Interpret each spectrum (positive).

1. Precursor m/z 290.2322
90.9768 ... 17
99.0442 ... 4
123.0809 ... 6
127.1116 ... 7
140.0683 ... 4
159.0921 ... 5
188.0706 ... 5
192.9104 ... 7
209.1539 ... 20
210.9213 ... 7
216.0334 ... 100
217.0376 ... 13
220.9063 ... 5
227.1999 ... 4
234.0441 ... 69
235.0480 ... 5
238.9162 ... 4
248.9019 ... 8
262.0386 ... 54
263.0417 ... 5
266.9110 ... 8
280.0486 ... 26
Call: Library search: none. No formula scored well. Fragments with one fitting formula: 127.1116 C8H15O+. tR 2.9 min.

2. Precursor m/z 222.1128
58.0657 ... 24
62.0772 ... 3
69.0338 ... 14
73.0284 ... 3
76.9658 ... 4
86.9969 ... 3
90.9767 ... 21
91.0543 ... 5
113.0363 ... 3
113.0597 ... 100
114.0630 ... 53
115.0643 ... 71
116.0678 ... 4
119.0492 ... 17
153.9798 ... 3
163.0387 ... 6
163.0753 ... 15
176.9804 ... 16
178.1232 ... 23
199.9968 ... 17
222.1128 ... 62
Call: Ion C12H16NO3+, likely [M+H]+ of C12H15NO3; structure open. This scan alone may not settle the call. tR 2.9 min.
Peak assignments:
- 58.0657 = C3H8N+
- 69.0338 = C4H5O+
- 91.0543 = C7H7+
- 113.0597 = C6H9O2+
- 119.0492 = C8H7O+
- 163.0387 = C9H7O3+
- 163.0753 = C10H11O2+
- 178.1232 = C11H16NO+
- 222.1128 = C12H16NO3+ precursor

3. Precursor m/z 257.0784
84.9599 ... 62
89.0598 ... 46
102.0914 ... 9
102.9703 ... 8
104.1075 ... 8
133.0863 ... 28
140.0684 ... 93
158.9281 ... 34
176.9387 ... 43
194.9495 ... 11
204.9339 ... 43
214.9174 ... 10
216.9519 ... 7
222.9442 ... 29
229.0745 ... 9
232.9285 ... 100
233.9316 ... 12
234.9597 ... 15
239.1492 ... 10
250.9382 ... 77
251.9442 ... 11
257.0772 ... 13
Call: Best ion formula, uncertain: C10H18KO5+. This ion alone may not settle the call. Some main peaks are unassigned, so the spectrum may be mixed. tR 2.9 min.

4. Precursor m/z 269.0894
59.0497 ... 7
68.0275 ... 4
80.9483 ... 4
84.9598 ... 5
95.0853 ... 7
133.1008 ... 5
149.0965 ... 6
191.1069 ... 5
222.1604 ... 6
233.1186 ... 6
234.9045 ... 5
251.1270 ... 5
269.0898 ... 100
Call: Best ion formula, uncertain: C13H14N2NaO3+. This scan alone may not settle the call. tR 2.9 min.

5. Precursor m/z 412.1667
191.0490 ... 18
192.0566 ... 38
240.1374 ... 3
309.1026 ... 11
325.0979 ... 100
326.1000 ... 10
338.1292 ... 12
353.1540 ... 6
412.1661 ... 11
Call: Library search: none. Tentative formulas, best first: C20H27N3NaO3S+ 0.19. tR 3.0 min.

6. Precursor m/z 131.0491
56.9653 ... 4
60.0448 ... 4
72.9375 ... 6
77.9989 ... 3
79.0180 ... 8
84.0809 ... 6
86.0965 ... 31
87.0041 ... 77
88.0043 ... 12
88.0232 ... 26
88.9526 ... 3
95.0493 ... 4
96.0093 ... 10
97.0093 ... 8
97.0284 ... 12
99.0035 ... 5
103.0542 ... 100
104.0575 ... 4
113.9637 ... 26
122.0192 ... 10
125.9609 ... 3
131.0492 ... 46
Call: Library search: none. No formula scored well. Losses from the precursor: CO to 103.0542. Fragments with one fitting formula: 103.0542 C8H7+, 84.0809 C5H10N+, 79.0180 C5H3O+. tR 3.1 min.

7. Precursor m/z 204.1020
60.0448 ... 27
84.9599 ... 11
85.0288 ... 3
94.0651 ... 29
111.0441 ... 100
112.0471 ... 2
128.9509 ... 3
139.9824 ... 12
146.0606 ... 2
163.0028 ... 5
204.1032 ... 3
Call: [M+H]+ of C12H13NO2; best candidate, uncertain: [5-(anilinomethyl)furan-2-yl]methanol, OCc1ccc(CNc2ccccc2)o1. tR 3.1 min.
Chance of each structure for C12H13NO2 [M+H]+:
- [5-(anilinomethyl)furan-2-yl]methanol, OCc1ccc(CNc2ccccc2)o1 (0.55)
- 3-[(phenylamino)methylidene]pentane-2,4-dione, CC(=O)C(=CNc1ccccc1)C(C)=O (0.04)
- other (0.41)
Peak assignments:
- 60.0448 = C2H6NO+
- 94.0651 = C6H8N+
- 111.0441 = C6H7O2+
- 204.1032 = C12H14NO2+ precursor

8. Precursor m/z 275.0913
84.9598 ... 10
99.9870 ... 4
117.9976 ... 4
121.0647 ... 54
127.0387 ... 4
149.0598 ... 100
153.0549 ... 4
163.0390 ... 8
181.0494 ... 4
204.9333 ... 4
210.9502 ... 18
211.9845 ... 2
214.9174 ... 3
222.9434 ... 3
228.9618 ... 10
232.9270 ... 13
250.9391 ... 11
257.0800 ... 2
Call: [M+H]+ of C15H14O5; best candidate, uncertain: 6'-Hydroxy-O-desmethylangolensin, CC(C(=O)c1c(O)cc(O)cc1O)c1ccc(O)cc1. tR 3.2 min.
Chance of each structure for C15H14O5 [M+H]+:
- 6'-Hydroxy-O-desmethylangolensin, CC(C(=O)c1c(O)cc(O)cc1O)c1ccc(O)cc1 (0.65)
- 5'-Hydroxy-O-desmethylangolensin, CC(C(=O)c1cc(O)c(O)cc1O)c1ccc(O)cc1 (0.06)
- 3'-Hydroxy-O-desmethylangolensin, CC(C(=O)c1ccc(O)c(O)c1O)c1ccc(O)cc1 (0.04)
- other (0.25)
Peak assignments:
- 121.0647 = C8H9O+
- 149.0598 = C9H9O2+
- 163.0390 = C9H7O3+

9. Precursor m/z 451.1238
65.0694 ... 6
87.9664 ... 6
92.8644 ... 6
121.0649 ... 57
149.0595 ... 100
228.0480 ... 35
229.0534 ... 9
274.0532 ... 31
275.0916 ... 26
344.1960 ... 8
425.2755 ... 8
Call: Ion C21H23O11+, likely [M+H]+ of C21H22O11; structure open. This scan alone may not settle the call. tR 3.2 min.
Peak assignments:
- 121.0649 = C8H9O+
- 149.0595 = C9H9O2+
- 275.0916 = C15H15O5+

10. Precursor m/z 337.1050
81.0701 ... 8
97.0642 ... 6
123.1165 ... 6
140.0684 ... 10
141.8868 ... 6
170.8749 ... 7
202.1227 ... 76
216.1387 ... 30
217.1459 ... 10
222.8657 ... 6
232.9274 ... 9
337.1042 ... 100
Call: Best ion formula, uncertain: C18H18NaO5+. This scan alone may not settle the call. tR 3.2 min.

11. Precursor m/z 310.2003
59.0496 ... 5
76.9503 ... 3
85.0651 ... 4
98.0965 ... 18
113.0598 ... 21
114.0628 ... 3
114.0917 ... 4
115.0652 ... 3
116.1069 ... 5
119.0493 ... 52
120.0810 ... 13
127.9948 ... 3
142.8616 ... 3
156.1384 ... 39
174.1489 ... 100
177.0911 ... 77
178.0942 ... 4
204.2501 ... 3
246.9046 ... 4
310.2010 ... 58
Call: Best ion formula, uncertain: C17H28NO4+. tR 3.3 min.
Peak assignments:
- 59.0496 = C3H7O+
- 98.0965 = C6H12N+
- 113.0598 = C6H9O2+
- 116.1069 = C6H14NO+
- 119.0493 = C8H7O+
- 120.0810 = C8H10N+
- 156.1384 = C9H18NO+
- 174.1489 = C9H20NO2+
- 177.0911 = C11H13O2+
- 310.2010 = C17H28NO4+ precursor

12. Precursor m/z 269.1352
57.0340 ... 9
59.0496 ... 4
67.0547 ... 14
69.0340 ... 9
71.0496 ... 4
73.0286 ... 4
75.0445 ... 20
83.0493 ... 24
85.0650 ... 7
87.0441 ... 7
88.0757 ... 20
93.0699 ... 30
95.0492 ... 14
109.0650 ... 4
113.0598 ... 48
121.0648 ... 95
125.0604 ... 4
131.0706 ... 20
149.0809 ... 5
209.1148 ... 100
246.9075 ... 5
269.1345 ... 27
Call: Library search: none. No formula scored well. Losses from the precursor: C2H4O2 to 209.1148. Fragments with one fitting formula: 131.0706 C6H11O3+, 113.0598 C6H9O2+, 93.0699 C7H9+, 88.0757 C4H10NO+, 87.0441 C4H7O2+, 85.0650 C5H9O+, 83.0493 C5H7O+, 75.0445 C3H7O2+, 69.0340 C4H5O+, 67.0547 C5H7+, 57.0340 C3H5O+. tR 3.4 min.

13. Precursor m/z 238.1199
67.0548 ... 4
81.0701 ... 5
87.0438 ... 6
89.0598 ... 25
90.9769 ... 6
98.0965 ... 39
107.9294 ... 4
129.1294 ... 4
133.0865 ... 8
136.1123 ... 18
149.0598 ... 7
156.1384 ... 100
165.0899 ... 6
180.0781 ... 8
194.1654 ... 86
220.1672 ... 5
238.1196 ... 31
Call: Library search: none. No formula scored well. Fragments with one fitting formula: 156.1384 C9H18NO+, 136.1123 C9H14N+, 133.0865 C6H13O3+, 98.0965 C6H12N+, 89.0598 C4H9O2+, 87.0438 C4H7O2+. Often a marker: 89.0598 (polyethylene glycol unit); isomers are possible. tR 3.4 min.

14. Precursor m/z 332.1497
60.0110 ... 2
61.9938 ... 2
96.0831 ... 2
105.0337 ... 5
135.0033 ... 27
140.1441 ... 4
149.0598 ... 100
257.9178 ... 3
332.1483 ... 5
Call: [M+NH4]+ of C18H18O5; probably Diethylene glycol dibenzoate, O=C(OCCOCCOC(=O)c1ccccc1)c1ccccc1 or a near isomer. Likely class: Benzene and substituted derivatives. tR 3.4 min.
Chance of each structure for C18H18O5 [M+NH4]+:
- Diethylene glycol dibenzoate, O=C(OCCOCCOC(=O)c1ccccc1)c1ccccc1 (0.47)
- other (0.53)
Peak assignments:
- 105.0337 = C7H5O+
- 149.0598 = C9H9O2+
- 332.1483 = C18H22NO5+ precursor

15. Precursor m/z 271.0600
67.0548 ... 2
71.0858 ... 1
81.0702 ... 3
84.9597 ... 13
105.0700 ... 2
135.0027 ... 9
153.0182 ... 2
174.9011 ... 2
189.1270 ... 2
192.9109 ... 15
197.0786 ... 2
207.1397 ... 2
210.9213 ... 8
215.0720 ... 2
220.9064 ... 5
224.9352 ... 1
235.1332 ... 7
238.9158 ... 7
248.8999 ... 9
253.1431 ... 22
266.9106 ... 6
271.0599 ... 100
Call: Best ion formula, uncertain: C15H11O5+. This ion alone may not settle the call. tR 3.5 min.

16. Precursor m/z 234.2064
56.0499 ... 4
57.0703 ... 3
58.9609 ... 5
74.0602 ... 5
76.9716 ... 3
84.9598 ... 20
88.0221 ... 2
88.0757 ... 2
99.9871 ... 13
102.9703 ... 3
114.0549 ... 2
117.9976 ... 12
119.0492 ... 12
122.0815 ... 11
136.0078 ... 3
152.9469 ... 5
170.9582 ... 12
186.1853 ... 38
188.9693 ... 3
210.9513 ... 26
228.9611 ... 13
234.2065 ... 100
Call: Best ion formula, uncertain: C12H28NO3+. The call may need more than this one scan. tR 3.5 min.

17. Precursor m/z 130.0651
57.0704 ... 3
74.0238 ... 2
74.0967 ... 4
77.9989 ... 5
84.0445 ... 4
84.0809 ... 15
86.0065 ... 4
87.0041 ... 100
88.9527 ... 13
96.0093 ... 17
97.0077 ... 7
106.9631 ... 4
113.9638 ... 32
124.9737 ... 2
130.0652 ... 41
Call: Best ion formula, uncertain: C9H8N+. May be an in-source fragment. Some main peaks are unassigned, so the spectrum may be mixed. tR 3.7 min.

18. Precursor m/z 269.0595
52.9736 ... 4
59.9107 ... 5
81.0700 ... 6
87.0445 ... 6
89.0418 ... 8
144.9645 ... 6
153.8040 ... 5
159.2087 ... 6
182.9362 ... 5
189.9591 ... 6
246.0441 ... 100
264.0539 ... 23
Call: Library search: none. No formula scored well. Fragments with one fitting formula: 87.0445 C4H7O2+, 81.0700 C6H9+. tR 3.8 min.

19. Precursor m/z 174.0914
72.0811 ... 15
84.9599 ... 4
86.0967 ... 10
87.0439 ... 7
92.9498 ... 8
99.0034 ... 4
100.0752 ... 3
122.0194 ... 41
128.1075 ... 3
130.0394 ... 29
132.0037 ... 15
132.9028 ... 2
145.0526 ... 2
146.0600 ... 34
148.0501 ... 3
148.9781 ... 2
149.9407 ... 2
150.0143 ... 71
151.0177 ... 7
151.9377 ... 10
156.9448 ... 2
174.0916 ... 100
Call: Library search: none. No formula scored well. Losses from the precursor: C2H4 to 146.0600. tR 3.9 min.

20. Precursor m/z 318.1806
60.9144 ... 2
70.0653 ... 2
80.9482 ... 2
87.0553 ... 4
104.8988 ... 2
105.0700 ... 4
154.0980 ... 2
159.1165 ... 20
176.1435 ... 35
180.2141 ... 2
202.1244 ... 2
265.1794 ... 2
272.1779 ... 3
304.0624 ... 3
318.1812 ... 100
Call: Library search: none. Tentative formulas, best first: C17H24N3O3+ 0.59. Top candidate: [M+H]+ of C17H23N3O3. Assuming C17H24N3O3+: peaks explained: 176.1435 C12H18N+, 159.1165 C12H15+, 154.0980 C7H12N3O+, 105.0700 C8H9+, 87.0553 C3H7N2O+, 70.0653 C4H8N+. tR 3.9 min.

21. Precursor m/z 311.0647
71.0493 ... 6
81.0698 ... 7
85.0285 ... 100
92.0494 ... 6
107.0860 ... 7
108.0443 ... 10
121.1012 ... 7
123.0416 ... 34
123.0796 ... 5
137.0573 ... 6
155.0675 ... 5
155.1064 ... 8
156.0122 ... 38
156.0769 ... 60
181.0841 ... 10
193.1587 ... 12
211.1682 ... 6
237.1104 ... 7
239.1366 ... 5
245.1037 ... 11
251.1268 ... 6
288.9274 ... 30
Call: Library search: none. No formula scored well. Fragments with one fitting formula: 156.0769 C6H10N3O2+, 108.0443 C6H6NO+, 107.0860 C8H11+, 92.0494 C6H6N+, 85.0285 C4H5O2+, 81.0698 C6H9+, 71.0493 C4H7O+. tR 3.9 min.

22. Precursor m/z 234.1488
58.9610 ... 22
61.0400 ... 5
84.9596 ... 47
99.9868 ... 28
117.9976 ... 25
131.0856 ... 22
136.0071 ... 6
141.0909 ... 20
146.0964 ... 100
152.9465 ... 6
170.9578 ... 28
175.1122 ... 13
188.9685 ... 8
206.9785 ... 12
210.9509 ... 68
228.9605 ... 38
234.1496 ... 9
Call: Best ion formula, uncertain: C14H20NO2+. Some main peaks are unassigned, so the spectrum may be mixed. tR 3.9 min.
